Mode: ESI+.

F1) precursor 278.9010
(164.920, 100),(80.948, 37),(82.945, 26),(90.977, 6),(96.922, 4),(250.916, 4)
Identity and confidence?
Reads as inorganic or metal-containing ion. It comes off at 37 s.

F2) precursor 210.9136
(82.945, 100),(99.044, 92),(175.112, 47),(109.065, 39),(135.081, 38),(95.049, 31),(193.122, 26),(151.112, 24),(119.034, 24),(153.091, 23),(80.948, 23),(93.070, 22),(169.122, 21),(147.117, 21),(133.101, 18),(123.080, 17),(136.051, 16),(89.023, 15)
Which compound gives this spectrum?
Not annotated. It comes off at 38 s.

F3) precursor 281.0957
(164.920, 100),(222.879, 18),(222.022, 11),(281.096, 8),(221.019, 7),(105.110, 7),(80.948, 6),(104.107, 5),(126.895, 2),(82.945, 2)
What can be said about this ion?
Ion formula C8H20NNaO6P+; adduct and structure open. What was isolated is the M+1 isotope of that ion. It comes off at 38 s.

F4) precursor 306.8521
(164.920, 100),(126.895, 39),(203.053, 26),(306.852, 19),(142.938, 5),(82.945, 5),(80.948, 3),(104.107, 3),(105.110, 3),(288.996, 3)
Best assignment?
Reads as inorganic or metal-containing ion. It comes off at 38 s.

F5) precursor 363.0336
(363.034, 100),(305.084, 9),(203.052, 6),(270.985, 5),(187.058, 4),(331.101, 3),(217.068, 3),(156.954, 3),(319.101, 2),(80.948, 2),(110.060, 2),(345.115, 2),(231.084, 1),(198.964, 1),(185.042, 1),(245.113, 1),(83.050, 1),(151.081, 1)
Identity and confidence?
By mass alone: 110.060 C6H8NO+, 83.050 C5H7O+. It comes off at 39 s.

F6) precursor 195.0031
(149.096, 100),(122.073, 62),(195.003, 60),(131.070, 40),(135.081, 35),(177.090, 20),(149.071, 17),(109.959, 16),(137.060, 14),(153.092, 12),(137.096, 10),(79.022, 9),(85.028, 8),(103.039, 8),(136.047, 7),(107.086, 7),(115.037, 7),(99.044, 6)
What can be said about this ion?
Best ion formula, uncertain: C3H9NaO6P+. The call may need more than this one scan. It comes off at 39 s.

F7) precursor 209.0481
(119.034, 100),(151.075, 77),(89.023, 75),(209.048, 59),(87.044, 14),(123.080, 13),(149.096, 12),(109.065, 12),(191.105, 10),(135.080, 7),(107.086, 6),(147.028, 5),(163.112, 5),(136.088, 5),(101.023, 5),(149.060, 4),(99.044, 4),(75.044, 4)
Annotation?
By mass alone: 119.034 C4H7O4+, 89.023 C3H5O3+, 87.044 C4H7O2+. It comes off at 40 s.

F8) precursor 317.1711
(245.113, 100) (C10H17N2O5+),(317.171, 16) (precursor),(186.100, 10),(230.090, 9),(209.092, 2)
Annotation?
Likely formula C14H24N2O6 ([M+H]+, ion C14H25N2O6+). It comes off at 43 s.

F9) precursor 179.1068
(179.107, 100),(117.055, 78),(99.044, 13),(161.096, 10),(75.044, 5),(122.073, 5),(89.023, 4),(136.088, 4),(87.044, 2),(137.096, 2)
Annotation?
Likely formula C11H14O2 ([M+H]+, ion C11H15O2+). It comes off at 43 s.

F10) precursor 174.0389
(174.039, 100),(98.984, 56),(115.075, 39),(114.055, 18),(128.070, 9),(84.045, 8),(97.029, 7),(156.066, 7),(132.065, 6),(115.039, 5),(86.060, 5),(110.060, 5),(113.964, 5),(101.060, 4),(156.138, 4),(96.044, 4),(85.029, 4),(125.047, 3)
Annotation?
Best ion formula, uncertain: C5H5N5NaO+. This ion alone may not settle the call. It comes off at 45 s.

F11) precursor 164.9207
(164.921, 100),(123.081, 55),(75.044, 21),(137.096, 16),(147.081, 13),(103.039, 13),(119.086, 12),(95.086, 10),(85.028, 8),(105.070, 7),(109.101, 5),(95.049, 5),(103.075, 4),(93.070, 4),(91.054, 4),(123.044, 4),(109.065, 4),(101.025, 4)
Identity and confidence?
Unknown. It comes off at 45 s.

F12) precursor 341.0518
(115.037, 100) (C3H8NaO3+),(341.052, 43) (precursor),(230.994, 24),(249.004, 21) (C6H10NaO7S+),(149.021, 11),(212.983, 6),(136.062, 3),(207.064, 3),(111.080, 2),(146.973, 2),(98.985, 2)
Annotation?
Tentatively O=S(=O)(O)CC1OC(OCC(O)CO)C(O)C(O)C1O or a related isomer (C9H18O10S, [M+Na]+). Likely class: Glycerolipids. It comes off at 47 s.
Structure candidates for C9H18O10S [M+Na]+, most likely first: 0.70 O=S(=O)(O)CC1OC(OCC(O)CO)C(O)C(O)C1O | 0.13 O=S(=O)(O)CC1OC(OC(CO)CO)C(O)C(O)C1O | 0.17 not listed

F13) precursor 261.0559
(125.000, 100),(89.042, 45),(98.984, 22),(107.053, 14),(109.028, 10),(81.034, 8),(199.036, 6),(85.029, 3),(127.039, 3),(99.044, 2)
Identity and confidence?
Tentative formulas, best first: C7H18O6PS+, score 0.33; C9H18KO4S+, score 0.11; C12H14NaO3S+, score 0.08. By mass alone: 109.028 C6H5O2+, 81.034 C5H5O+. It comes off at 47 s.

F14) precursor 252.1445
(104.107, 100) (C5H14NO+),(252.144, 90) (precursor),(132.102, 18) (C6H14NO2+),(172.953, 3),(86.097, 2)
Annotation?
Likely formula C10H22NO6 ([M]+, ion C10H22NO6+). It comes off at 49 s.
Structure candidates for C10H22NO6 [M]+, most likely first: 0.20 C[N+](C)(C)CCOC(=O)C(O)C(O)C(O)CO (in silico) | 0.80 not listed

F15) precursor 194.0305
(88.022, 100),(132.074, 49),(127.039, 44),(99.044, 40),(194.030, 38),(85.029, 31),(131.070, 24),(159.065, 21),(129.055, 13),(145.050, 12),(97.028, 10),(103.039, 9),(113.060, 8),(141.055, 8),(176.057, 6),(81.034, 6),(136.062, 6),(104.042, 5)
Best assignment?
By mass alone: 127.039 C6H7O3+. It comes off at 52 s.

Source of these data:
Source given for the study: environmental samples
MS platform: Q Exactive
Preparation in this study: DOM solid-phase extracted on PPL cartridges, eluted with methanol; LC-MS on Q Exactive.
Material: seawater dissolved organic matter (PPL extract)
Setting: water depth 2 m
Extract: PPL solid-phase extraction, methanol
Data set: DOM - Patagonia Fjord
